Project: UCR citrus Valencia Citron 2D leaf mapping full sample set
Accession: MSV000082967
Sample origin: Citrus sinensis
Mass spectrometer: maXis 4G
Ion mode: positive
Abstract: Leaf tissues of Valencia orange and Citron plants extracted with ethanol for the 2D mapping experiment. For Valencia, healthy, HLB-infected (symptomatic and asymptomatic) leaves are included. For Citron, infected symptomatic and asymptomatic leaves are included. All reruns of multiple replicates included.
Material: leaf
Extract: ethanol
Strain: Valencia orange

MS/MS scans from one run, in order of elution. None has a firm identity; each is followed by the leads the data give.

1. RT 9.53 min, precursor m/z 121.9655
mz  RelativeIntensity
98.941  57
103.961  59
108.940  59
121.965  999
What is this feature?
Reads as inorganic or metal-containing ion. A better scan would help confirm this.

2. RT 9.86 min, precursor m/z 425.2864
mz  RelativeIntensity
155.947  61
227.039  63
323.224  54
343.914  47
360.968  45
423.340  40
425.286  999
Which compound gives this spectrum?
Ion formula probably C22H42NaO6+. Another ion of the same compound would help confirm this.

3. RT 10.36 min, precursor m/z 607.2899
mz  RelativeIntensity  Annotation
419.237  43  C31H31O+
434.211  43  C30H28NO2+
445.193  48
447.217  42
460.228  35  C32H30NO2+
461.236  71  C30H29N4O+
477.258  44
519.234  35  C32H31N4O3+ (C4H8O2 lost)
519.273  48  C33H35N4O2+ (C3H4O3 lost)
533.245  41  C34H33N2O4+ (C2H6N2O lost)
535.272  117  C33H35N4O3+ (C3H4O2 lost)
536.274  72  C35H38NO4+ (CHN3O lost)
604.775  37
607.292  999  C36H39N4O5+ (precursor)
Identity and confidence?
Ion formula probably C36H39N4O5+. A better scan would help confirm this.
Structure candidates for C36H38N4O5 [M+H]+, most likely first: C=CC1=C(C)C2=NC1=CC1=NC(=CC3=NC(=Cc4[nH]c(c(=C(C)O)c4C)=C2)C(C)=C3CCC(=O)OC)C(CCC(=O)OC)=C1C: 15%; C=CC1=C(C)C2=NC1=Cc1[nH]c(c(=C(C)O)c1C)=CC1=NC(=CC3=NC(=C2)C(C)=C3CCC(=O)OC)C(CCC(=O)OC)=C1C: 13%; C=Cc1c(C)c2cc3[nH]c(c(C)c3C=C)c(=O)c3nc(cc4[nH]c(cc1[nH]2)c(C)c4CCC(=O)OC)C(CCC(=O)OC)=C3C: 8%; C=Cc1c(C)c2cc3nc(cc4[nH]c(cc5nc(cc1[nH]2)C1(C)OC51C=C)c(C)c4CCC(=O)OC)C(CCC(=O)OC)=C3C: 7%; C=CC1=C(C)C2=NC1=CC1=C(O)C(C)(C=C)C(=CC3=NC(=CC4=NC(=C2)C(C)=C4CCC(=O)OC)C(CCC(=O)OC)=C3C)N1: 4%; not listed: 53%

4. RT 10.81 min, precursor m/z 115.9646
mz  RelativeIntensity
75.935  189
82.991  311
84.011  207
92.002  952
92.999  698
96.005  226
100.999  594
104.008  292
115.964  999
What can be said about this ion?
Reads as inorganic or metal-containing ion. A better scan would help confirm this.

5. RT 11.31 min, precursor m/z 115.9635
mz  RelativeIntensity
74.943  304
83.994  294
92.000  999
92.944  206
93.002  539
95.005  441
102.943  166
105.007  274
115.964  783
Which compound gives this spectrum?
Reads as inorganic or metal-containing ion. A better scan would help confirm this.

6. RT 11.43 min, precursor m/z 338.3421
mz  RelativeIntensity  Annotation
95.085  40  C7H11+
100.077  27
111.113  26
140.158  23
142.123  24  C8H16NO+
163.149  22  C12H19+
195.179  28
240.228  25
254.248  24  C16H32NO+ (C6H12 lost)
282.277  29  C18H36NO+ (C4H8 lost)
303.306  77  C22H39+ (H2O + NH3 lost)
321.315  141  C22H41O+ (NH3 lost)
322.313  33
338.343  999  C22H44NO+ (precursor)
What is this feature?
C22H44NO+; most likely C22H43NO as [M+H]+. No structure assigned.

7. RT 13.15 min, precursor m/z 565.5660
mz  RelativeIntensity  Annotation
281.296  108  C18H37N2+
282.280  343  C18H36NO+
283.284  55
299.307  182  C18H39N2O+
309.326  131  C20H41N2+
310.311  453  C20H40NO+
311.315  82
327.337  134  C20H43N2O+
565.566  999  C36H73N2O2+ (precursor)
Best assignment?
[M+H]+ of C36H72N2O2; probably N-[2-(hexadecanoylamino)ethyl]octadecanamide, CCCCCCCCCCCCCCCCCC(=O)NCCNC(=O)CCCCCCCCCCCCCCC or a near isomer. Class: Fatty Acyls.
Structure candidates for C36H72N2O2 [M+H]+, most likely first: N-[2-(hexadecanoylamino)ethyl]octadecanamide, CCCCCCCCCCCCCCCCCC(=O)NCCNC(=O)CCCCCCCCCCCCCCC: 73%; not listed: 27%

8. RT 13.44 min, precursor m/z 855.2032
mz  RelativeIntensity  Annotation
149.041  101
209.021  115
281.059  101
282.051  83
285.018  117
299.062  101  C9H15O11+
355.070  311
360.022  85
372.079  108
373.098  140
374.104  129
417.024  87
445.117  143
855.205  999  C42H40NaO18+ (precursor)
What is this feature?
Ion formula probably C42H40NaO18+. A better scan would help confirm this.
